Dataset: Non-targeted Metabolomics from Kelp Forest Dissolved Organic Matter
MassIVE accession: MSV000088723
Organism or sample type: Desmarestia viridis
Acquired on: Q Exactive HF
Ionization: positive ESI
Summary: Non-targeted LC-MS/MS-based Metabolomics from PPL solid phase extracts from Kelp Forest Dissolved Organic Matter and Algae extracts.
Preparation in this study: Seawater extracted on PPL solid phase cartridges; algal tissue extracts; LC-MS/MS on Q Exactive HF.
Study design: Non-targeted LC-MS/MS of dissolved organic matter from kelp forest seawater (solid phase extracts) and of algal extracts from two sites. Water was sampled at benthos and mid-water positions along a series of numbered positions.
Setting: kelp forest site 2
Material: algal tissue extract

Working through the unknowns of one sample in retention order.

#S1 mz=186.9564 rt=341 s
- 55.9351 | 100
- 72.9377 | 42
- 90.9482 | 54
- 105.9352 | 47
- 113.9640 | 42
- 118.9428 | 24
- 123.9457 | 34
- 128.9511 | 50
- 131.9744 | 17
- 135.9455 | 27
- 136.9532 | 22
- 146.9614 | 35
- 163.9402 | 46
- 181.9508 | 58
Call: Reads as inorganic or metal-containing ion.

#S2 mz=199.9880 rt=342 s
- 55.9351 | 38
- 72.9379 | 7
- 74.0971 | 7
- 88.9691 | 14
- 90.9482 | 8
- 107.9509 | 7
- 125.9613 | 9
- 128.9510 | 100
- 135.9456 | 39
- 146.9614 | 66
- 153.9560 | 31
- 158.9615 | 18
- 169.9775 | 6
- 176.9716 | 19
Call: Reads as inorganic or metal-containing ion.

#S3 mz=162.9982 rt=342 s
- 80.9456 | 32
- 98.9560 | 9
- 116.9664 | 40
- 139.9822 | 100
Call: Reads as inorganic or metal-containing ion.

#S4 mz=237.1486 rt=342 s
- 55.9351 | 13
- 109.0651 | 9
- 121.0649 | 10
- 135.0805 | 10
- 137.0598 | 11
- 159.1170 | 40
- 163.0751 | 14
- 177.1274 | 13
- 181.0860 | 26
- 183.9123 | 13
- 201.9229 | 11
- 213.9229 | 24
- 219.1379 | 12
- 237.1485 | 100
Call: C14H21O3+; most likely C14H20O3 as [M+H]+. No structure assigned.
Assigned peaks: 109.0651: C7H9O+; 121.0649: C8H9O+; 135.0805: C9H11O+; 137.0598: C8H9O2+; 159.1170: C12H15+ (loss of C2H6O3); 163.0751: C10H11O2+ (loss of C4H10O); 177.1274: C12H17O+ (loss of C2H4O2); 181.0860: C10H13O3+ (loss of C4H8); 219.1379: C14H19O2+ (loss of H2O); 237.1485: precursor

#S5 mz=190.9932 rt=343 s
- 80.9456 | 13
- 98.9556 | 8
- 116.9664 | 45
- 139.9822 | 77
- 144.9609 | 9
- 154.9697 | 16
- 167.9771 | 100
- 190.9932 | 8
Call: Reads as inorganic or metal-containing ion.

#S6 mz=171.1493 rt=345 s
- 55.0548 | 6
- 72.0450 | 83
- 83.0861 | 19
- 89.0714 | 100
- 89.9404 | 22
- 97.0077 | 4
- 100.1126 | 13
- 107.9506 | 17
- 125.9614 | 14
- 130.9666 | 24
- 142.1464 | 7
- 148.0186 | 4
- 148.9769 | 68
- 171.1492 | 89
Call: Tentatively 3-Cyclohexyl-1,1-dimethylurea, CN(C)C(=O)NC1CCCCC1 (C9H18N2O, [M+H]+).
Assigned peaks: 55.0548: C4H7+; 72.0450: C3H6NO+ (loss of C6H13N); 83.0861: C6H11+ (loss of C3H8N2O); 89.0714: C3H9N2O+ (loss of C6H10); 100.1126: C6H14N+ (loss of C3H5NO); 171.1492: precursor
Possible structures for C9H18N2O [M+H]+ (probability): 3-Cyclohexyl-1,1-dimethylurea, CN(C)C(=O)NC1CCCCC1 0.59; none of these 0.41

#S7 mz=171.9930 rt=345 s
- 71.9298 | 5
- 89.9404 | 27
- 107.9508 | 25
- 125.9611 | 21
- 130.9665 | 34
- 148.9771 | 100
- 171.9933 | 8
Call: Reads as inorganic or metal-containing ion.

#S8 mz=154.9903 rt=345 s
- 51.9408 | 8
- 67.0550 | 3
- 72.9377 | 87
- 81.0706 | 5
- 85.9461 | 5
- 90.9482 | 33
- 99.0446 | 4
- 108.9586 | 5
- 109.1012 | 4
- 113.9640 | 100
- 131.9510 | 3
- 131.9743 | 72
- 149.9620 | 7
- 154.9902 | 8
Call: Reads as inorganic or metal-containing ion.

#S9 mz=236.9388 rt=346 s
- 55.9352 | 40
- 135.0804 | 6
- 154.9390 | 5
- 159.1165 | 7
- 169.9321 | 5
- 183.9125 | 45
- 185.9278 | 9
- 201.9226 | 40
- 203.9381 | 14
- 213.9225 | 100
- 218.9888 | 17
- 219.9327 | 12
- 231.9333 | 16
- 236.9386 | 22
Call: Reads as inorganic or metal-containing ion.

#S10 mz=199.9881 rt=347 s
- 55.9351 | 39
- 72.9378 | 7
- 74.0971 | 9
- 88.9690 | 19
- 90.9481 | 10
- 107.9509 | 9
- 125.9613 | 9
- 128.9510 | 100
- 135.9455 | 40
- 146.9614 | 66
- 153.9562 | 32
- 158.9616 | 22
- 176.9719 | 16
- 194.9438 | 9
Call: Reads as inorganic or metal-containing ion.

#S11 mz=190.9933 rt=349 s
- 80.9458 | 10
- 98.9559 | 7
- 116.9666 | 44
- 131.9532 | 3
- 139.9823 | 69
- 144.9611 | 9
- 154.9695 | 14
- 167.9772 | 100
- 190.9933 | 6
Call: Reads as inorganic or metal-containing ion.

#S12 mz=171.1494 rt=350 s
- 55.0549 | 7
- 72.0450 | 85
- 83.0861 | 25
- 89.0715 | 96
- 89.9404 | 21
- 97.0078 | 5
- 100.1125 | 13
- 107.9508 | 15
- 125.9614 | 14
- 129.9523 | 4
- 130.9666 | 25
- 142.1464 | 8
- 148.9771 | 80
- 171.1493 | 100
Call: Tentatively 3-Cyclohexyl-1,1-dimethylurea, CN(C)C(=O)NC1CCCCC1 (C9H18N2O, [M+H]+).
Assigned peaks: 55.0549: C4H7+; 72.0450: C3H6NO+ (loss of C6H13N); 83.0861: C6H11+ (loss of C3H8N2O); 89.0715: C3H9N2O+ (loss of C6H10); 100.1125: C6H14N+ (loss of C3H5NO); 171.1493: precursor
Possible structures for C9H18N2O [M+H]+ (probability): 3-Cyclohexyl-1,1-dimethylurea, CN(C)C(=O)NC1CCCCC1 0.60; none of these 0.40

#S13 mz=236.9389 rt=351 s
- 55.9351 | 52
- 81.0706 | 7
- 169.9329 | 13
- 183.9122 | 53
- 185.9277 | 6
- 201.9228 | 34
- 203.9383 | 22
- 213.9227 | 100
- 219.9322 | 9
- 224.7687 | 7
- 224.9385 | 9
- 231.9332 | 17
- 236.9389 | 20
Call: Reads as inorganic or metal-containing ion.

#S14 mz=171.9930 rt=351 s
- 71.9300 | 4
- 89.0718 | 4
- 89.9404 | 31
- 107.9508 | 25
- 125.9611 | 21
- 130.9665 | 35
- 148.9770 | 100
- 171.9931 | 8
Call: Reads as inorganic or metal-containing ion.

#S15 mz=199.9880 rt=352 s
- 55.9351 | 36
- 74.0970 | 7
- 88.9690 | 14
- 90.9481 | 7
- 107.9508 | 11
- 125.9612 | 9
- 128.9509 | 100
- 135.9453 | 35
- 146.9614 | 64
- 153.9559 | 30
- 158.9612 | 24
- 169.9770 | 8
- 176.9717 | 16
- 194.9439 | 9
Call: Reads as inorganic or metal-containing ion.

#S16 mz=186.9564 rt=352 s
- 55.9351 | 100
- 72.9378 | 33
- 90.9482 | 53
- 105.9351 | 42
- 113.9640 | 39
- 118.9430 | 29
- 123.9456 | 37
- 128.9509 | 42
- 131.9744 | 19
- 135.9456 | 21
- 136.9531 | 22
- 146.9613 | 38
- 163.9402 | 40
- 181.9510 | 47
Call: Reads as inorganic or metal-containing ion.

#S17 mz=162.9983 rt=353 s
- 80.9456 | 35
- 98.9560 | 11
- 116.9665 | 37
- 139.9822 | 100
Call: Reads as inorganic or metal-containing ion.

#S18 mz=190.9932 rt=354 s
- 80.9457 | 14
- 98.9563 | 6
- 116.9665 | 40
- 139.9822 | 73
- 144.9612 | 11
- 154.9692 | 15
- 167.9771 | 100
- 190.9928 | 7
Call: Reads as inorganic or metal-containing ion.

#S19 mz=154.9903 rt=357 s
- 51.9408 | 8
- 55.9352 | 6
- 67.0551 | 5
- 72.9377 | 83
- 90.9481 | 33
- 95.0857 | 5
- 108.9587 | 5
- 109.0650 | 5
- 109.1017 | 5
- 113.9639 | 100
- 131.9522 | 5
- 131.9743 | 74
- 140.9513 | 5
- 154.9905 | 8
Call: Reads as inorganic or metal-containing ion.

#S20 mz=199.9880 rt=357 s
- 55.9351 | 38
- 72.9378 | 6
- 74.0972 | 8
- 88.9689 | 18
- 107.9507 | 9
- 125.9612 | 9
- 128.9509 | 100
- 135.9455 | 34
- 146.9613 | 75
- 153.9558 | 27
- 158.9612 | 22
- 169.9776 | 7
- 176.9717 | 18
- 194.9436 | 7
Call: Reads as inorganic or metal-containing ion.

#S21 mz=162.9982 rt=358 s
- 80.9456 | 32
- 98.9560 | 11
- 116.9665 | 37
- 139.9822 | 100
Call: Reads as inorganic or metal-containing ion.

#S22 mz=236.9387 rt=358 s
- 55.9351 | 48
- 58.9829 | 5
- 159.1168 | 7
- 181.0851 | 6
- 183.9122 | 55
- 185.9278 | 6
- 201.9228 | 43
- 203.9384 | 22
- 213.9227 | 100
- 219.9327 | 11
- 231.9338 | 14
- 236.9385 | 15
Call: Reads as inorganic or metal-containing ion.

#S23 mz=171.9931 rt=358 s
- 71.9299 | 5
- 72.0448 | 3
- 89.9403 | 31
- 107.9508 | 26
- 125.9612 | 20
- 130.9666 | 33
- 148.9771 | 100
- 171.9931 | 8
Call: Reads as inorganic or metal-containing ion.

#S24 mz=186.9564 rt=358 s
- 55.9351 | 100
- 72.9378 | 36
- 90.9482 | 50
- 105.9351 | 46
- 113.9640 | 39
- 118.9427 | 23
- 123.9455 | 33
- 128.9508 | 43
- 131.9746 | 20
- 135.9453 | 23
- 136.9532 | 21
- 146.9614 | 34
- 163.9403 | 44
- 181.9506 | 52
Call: Reads as inorganic or metal-containing ion.

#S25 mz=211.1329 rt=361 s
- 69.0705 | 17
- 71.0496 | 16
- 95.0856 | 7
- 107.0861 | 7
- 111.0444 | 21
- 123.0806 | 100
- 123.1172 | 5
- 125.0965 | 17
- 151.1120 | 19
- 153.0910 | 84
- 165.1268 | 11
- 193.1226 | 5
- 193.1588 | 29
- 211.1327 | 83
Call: C12H19O3+; most likely C12H18O3 as [M+H]+. No structure assigned.
Assigned peaks: 69.0705: C5H9+; 71.0496: C4H7O+; 95.0856: C7H11+; 107.0861: C8H11+; 111.0444: C6H7O2+; 123.0806: C8H11O+ (loss of C4H8O2); 123.1172: C9H15+ (loss of C3H4O3); 125.0965: C8H13O+ (loss of C4H6O2); 151.1120: C10H15O+ (loss of C2H4O2); 153.0910: C9H13O2+ (loss of C3H6O); 193.1226: C12H17O2+ (loss of H2O); 211.1327: precursor

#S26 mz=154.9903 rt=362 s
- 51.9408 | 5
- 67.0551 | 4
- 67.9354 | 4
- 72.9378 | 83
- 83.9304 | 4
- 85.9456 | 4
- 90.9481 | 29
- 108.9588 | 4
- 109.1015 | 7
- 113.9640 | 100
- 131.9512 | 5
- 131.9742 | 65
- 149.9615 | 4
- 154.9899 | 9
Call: Reads as inorganic or metal-containing ion.

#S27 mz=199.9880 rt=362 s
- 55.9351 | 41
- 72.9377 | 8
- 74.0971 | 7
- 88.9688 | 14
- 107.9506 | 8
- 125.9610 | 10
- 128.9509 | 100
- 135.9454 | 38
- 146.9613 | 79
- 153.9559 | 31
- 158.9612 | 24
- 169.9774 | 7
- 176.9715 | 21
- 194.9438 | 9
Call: Reads as inorganic or metal-containing ion.

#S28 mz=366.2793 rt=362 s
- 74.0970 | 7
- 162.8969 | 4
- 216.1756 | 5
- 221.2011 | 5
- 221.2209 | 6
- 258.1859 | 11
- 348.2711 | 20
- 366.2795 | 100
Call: Ion formula probably C25H36NO+.

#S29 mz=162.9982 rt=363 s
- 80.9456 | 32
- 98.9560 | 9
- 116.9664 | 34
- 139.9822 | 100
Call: Reads as inorganic or metal-containing ion.
